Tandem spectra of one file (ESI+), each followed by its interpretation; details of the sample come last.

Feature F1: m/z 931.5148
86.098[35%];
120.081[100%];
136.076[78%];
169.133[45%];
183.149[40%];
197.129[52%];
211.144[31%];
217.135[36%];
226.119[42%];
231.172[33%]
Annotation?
Fragments with one fitting formula: 120.081 C8H10N+. Possible markers: 120.081 (phenylalanine immonium). tR 5.3 min.

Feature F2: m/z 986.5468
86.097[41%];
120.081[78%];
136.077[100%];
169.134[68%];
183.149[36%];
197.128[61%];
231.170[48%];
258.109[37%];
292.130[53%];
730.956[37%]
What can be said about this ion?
Fragments with one fitting formula: 120.081 C8H10N+, 86.097 C5H12N+. Possible markers: 120.081 (phenylalanine immonium), 86.097 (leucine or isoleucine immonium). tR 5.4 min.

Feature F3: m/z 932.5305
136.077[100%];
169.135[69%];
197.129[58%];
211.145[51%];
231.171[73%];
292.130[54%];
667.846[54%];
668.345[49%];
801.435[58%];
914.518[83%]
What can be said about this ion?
Fragments with one fitting formula: 169.135 C9H17N2O+. tR 5.4 min.

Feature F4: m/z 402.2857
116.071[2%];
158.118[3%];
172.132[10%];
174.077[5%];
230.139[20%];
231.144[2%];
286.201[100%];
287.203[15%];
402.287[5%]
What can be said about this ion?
Tentatively butyl 3-[bis(3-butoxy-3-oxopropyl)amino]propanoate, CCCCOC(=O)CCN(CCC(=O)OCCCC)CCC(=O)OCCCC (C21H39NO6, [M+H]+). tR 6.2 min.
Chance of each structure for C21H39NO6 [M+H]+: butyl 3-[bis(3-butoxy-3-oxopropyl)amino]propanoate, CCCCOC(=O)CCN(CCC(=O)OCCCC)CCC(=O)OCCCC 0.54; CC(C)COC(=O)CCN(CCC(=O)OCC(C)C)CCC(=O)OCC(C)C 0.09; not listed 0.37
Fragment ions: m/z 174.077 C7H12NO4+; m/z 230.139 C11H20NO4+; m/z 286.201 C15H28NO4+; m/z 402.287 precursor

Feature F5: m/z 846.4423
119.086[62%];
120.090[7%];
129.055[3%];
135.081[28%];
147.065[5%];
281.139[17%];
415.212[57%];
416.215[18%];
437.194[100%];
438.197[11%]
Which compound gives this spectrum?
Fragments with one fitting formula: 135.081 C9H11O+, 119.086 C9H11+. tR 6.3 min.

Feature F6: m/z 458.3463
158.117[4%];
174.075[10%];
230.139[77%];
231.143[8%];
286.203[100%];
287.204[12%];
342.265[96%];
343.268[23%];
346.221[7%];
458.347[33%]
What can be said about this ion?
Candidate ion formulas, none certain: C25H48NO6+ 0.22. tR 7.4 min.

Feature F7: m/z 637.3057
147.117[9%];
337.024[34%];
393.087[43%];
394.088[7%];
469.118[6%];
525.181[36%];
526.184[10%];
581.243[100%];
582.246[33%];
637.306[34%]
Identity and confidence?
Best ion formula, uncertain: C33H51O8P2+. tR 8.8 min.
Chance of each structure for C33H50O8P2 [M+H]+: CC(C)(C)c1ccc(OP2(=O)OCC3(CO2)COP(=O)(Oc2ccc(C(C)(C)C)cc2C(C)(C)C)OC3)c(C(C)(C)C)c1 0.47; not listed 0.53
Fragment ions: m/z 147.117 C11H15+; m/z 337.024 C11H15O8P2+; m/z 393.087 C15H23O8P2+; m/z 469.118 C21H27O8P2+; m/z 525.181 C25H35O8P2+; m/z 581.243 C29H43O8P2+; m/z 637.306 precursor

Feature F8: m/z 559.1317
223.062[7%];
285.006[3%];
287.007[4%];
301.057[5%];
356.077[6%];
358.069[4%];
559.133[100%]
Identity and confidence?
Likely siloxane background ion. This scan alone may not settle the call. tR 8.9 min.

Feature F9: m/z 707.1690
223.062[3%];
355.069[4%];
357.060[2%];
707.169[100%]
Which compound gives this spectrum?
Likely siloxane background ion. This scan alone may not settle the call. tR 10.0 min.

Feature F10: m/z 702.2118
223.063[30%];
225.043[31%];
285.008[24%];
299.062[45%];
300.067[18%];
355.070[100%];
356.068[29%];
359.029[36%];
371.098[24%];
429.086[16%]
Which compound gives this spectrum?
Likely siloxane background ion. tR 10.0 min.

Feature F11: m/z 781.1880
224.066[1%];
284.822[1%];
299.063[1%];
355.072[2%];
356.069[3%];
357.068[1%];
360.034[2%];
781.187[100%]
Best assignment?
Likely siloxane background ion. This scan alone may not settle the call. tR 10.5 min.

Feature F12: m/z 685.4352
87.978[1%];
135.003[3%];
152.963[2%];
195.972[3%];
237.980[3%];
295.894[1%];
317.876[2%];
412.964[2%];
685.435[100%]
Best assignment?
The ion is C42H63NaO4P+. Another ion of the same compound would help confirm this. tR 11.7 min.

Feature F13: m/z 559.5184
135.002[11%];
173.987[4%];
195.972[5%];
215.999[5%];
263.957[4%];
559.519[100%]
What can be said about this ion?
The ion is C34H68N2NaO2+. Another ion of the same compound would help confirm this. tR 11.9 min.

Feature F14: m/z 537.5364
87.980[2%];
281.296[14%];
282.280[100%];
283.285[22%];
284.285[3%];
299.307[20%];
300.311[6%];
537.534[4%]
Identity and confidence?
Tentatively N-[2-(hexadecanoylamino)ethyl]hexadecanamide, CCCCCCCCCCCCCCCC(=O)NCCNC(=O)CCCCCCCCCCCCCCC or a related isomer (C34H68N2O2, [M+H]+). Likely class: Fatty Acyls. tR 11.9 min.
Chance of each structure for C34H68N2O2 [M+H]+: N-[2-(hexadecanoylamino)ethyl]hexadecanamide, CCCCCCCCCCCCCCCC(=O)NCCNC(=O)CCCCCCCCCCCCCCC 0.68; not listed 0.32
Fragment ions: m/z 281.296 C18H37N2+; m/z 282.280 C18H36NO+; m/z 299.307 C18H39N2O+; m/z 537.534 precursor

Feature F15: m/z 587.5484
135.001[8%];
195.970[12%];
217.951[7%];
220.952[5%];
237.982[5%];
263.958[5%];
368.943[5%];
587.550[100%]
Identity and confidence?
The ion is C36H72N2NaO2+. Another ion of the same compound would help confirm this. tR 13.0 min.

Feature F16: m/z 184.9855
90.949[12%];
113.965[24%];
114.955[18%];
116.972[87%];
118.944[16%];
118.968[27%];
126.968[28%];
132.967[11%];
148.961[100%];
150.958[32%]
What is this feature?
Likely inorganic or metal-containing ion. tR 13.3 min.

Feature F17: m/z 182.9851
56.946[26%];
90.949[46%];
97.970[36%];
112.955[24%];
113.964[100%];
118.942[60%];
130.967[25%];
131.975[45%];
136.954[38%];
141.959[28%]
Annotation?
Likely inorganic or metal-containing ion. tR 13.4 min.

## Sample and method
Source: Bos taurus (cow) with fermenting bacteria
Mass spectrometer: maXis
Extract: ethanol-water (19:1)
Material: yogurt
Brand: Oikos
Method: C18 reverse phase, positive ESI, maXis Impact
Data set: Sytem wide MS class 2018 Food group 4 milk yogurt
